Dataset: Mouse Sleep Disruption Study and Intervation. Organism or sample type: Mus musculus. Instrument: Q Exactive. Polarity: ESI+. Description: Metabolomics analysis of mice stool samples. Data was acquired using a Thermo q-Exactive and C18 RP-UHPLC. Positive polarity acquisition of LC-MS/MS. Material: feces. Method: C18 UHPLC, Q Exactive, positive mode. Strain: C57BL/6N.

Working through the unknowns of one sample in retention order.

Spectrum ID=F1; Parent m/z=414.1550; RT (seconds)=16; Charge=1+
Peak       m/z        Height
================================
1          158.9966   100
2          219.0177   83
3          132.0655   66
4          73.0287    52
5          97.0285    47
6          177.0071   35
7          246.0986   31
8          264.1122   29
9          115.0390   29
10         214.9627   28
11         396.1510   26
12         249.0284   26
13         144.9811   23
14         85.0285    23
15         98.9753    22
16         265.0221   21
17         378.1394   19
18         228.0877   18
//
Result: Fragments with one fitting formula: 132.0655 C5H10NO3+, 115.0390 C5H7O3+, 85.0285 C4H5O2+, 73.0287 C3H5O2+.

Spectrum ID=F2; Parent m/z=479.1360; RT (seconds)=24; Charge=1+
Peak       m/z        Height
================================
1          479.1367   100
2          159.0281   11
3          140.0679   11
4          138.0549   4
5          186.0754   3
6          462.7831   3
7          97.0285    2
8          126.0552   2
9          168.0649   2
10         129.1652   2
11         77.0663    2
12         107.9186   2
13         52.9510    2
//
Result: Composition C17H28NaO14+; not identified further. Another ion of the same compound would help confirm this.

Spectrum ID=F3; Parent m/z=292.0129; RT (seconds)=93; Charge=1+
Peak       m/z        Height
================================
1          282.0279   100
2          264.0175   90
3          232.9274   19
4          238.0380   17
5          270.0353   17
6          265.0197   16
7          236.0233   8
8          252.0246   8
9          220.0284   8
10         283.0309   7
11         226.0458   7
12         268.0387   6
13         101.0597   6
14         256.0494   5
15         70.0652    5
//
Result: Reads as metal adduct ion.

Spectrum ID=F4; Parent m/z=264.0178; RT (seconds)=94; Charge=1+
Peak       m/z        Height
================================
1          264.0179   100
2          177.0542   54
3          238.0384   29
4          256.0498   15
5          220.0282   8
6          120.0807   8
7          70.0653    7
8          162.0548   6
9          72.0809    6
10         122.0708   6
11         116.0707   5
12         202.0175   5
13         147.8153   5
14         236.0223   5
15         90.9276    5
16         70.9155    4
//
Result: Precursor loses CO2 to 220.0282. Fragments with one fitting formula: 70.0653 C4H8N+.

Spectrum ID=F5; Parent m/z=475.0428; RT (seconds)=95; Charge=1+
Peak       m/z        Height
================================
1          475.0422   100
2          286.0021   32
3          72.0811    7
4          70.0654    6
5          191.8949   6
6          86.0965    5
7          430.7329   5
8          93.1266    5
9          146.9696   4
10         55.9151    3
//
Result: Fragments with one fitting formula: 86.0965 C5H12N+, 72.0811 C4H10N+, 70.0654 C4H8N+. Often a marker: 86.0965 (leucine or isoleucine immonium), 70.0654 (proline immonium); isomers are possible.

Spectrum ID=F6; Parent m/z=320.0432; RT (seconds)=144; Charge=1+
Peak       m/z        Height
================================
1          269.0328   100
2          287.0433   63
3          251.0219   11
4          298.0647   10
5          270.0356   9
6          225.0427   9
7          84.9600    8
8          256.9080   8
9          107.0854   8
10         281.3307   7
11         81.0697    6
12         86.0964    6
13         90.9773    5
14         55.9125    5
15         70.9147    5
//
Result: Fragments with one fitting formula: 107.0854 C8H11+, 86.0964 C5H12N+, 81.0697 C6H9+.

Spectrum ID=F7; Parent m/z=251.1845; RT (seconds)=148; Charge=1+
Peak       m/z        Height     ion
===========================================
1          59.0496    100        C3H7O+
2          104.1070   22
3          117.0910   18         C6H13O2+
4          229.0302   11
5          241.0230   5
6          191.0699   5
7          57.0340    4          C3H5O+
8          84.9598    4
9          227.0341   4
10         134.0326   4
11         223.0125   3
12         226.9545   3
13         80.9482    3
14         228.9141   3
15         208.9440   3
16         224.9924   3
17         243.0025   3
18         251.1843   3          C12H27O5+ (precursor)
//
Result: Likely formula C12H26O5 ([M+H]+, ion C12H27O5+). Likely class: Organooxygen compounds. This scan alone may not settle the call.
Structure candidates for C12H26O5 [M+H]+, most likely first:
  0.47 Tetrapropylene glycol, CC(O)COC(C)COC(C)COC(C)CO
  0.05 CC(O)COC(C)COCC(C)OCC(C)O
  0.05 1-[2-[2-(2-hydroxypropoxy)propoxy]propoxy]propan-2-ol, CC(O)COCC(C)OCC(C)OCC(C)O
  0.04 CC(O)COCC(C)OC(C)COCC(C)O
  0.39 other

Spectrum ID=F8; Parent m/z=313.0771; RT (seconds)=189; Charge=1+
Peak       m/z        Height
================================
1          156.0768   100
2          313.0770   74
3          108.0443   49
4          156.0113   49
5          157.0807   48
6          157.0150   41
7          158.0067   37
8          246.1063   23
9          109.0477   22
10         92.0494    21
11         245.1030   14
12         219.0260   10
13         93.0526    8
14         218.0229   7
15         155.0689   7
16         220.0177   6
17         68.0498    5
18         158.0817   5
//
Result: Fragments with one fitting formula: 92.0494 C6H6N+, 68.0498 C4H6N+.

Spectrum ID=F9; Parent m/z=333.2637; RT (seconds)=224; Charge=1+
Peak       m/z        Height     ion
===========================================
1          279.2313   100        C18H31O2+ (loss of 3 H2O)
2          95.0854    81         C7H11+
3          149.0597   78
4          81.0700    68         C6H9+
5          109.1011   49         C8H13+
6          261.2206   39         C18H29O+ (loss of H8O4)
7          67.0546    38         C5H7+
8          123.1170   29         C9H15+
9          280.2347   24
10         121.1011   22         C9H13+
11         69.0703    19         C5H9+
12         107.0855   19         C8H11+
13         135.1166   17         C10H15+
14         147.1167   17         C11H15+
15         133.1008   16         C10H13+
16         137.1324   16         C10H17+
17         243.2101   14         C18H27+ (loss of H10O5)
18         93.0698    14         C7H9+
//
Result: Tentatively 9,10,11-trihydroxyoctadecanoic acid, CCCCCCCC(O)C(O)C(O)CCCCCCCC(=O)O or a related isomer (C18H36O5, [M+H]+). Likely class: Fatty Acyls.
Structure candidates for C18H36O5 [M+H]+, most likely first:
  0.12 9,10,11-trihydroxyoctadecanoic acid, CCCCCCCC(O)C(O)C(O)CCCCCCCC(=O)O
  0.05 Isophloionolic acid, O=C(O)CCCCCCCC(O)C(O)CCCCCCCCO
  0.03 9,10,12-trihydroxyoctadecanoic acid, CCCCCCC(O)CC(O)C(O)CCCCCCCC(=O)O
  0.80 other

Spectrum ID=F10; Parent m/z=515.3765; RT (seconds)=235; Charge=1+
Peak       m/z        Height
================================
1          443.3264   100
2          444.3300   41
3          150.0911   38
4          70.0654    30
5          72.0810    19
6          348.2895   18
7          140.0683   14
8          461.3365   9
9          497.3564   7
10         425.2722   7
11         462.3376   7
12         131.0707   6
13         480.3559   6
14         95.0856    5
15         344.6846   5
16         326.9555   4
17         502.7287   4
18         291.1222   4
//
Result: Fragments with one fitting formula: 131.0707 C6H11O3+, 95.0856 C7H11+, 72.0810 C4H10N+, 70.0654 C4H8N+. Often a marker: 70.0654 (proline immonium); isomers are possible.

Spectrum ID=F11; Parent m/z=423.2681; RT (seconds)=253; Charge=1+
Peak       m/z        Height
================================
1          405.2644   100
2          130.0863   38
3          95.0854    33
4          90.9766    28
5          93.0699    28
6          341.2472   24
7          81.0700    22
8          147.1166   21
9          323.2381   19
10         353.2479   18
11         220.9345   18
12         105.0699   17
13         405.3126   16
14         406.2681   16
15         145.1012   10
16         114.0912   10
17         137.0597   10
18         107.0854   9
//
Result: Fragments with one fitting formula: 147.1166 C11H15+, 145.1012 C11H13+, 107.0854 C8H11+, 105.0699 C8H9+, 95.0854 C7H11+, 93.0699 C7H9+, 81.0700 C6H9+.

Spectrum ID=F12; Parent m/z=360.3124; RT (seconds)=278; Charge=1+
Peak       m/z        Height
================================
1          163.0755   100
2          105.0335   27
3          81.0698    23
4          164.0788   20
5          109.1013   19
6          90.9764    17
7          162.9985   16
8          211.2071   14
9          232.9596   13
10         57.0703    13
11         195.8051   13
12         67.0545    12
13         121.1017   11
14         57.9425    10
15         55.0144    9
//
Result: Best ion formula, uncertain: C20H42NO4+. This scan alone may not settle the call.

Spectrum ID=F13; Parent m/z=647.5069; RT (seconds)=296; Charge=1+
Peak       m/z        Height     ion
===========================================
1          279.2314   100        C18H31O2+
2          297.2417   43         C18H33O3+
3          95.0855    35         C7H11+
4          81.0700    32         C6H9+
5          109.1012   23         C8H13+
6          261.2209   21         C18H29O+
7          280.2347   17
8          123.1169   17         C9H15+
9          67.0546    15         C5H7+
10         243.2104   10         C18H27+
11         121.1012   10         C9H13+
12         135.1167   9          C10H15+
13         298.2453   9
14         149.1322   8          C11H17+
15         137.1323   8          C10H17+
16         133.1008   8          C10H13+
17         147.1166   7          C11H15+
18         161.1327   7          C12H17+
//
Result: Best ion formula, uncertain: C36H71O9+. Another ion of the same compound would help confirm this.

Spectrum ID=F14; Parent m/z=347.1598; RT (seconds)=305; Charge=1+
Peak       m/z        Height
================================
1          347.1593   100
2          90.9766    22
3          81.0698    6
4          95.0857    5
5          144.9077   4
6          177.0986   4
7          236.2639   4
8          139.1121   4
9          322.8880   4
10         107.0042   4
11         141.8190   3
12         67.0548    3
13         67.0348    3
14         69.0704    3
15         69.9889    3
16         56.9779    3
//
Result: Fragments with one fitting formula: 139.1121 C9H15O+, 95.0857 C7H11+, 81.0698 C6H9+, 69.0704 C5H9+, 67.0548 C5H7+.

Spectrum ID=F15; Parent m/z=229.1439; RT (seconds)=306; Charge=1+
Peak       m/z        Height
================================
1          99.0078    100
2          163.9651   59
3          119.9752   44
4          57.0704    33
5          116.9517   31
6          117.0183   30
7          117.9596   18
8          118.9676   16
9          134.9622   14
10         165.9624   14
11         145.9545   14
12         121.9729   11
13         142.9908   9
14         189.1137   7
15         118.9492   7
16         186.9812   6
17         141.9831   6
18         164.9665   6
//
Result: Likely formula C12H20O4 ([M+H]+, ion C12H21O4+). Much of the strong signal is not assigned to this ion.
